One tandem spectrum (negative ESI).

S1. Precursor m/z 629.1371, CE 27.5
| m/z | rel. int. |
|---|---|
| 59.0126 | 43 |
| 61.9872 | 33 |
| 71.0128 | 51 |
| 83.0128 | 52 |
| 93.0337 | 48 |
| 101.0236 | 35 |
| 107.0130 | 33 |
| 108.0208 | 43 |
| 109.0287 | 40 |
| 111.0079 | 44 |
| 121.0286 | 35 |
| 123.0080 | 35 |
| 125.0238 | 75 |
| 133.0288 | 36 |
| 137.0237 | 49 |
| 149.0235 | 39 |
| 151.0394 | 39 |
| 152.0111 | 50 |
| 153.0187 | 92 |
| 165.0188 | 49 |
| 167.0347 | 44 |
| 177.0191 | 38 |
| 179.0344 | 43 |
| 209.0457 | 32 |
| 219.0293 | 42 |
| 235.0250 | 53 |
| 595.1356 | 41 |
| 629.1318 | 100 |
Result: Low-mass fragments fit 108.0208 C4H2N3O-. No formula scored well. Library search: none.

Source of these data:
Study organism: Ormosia hosiei
Acquired on: Q Exactive
Title: Reference metabolome of Ormosia hosiei, several tissues, redundant spectra removed
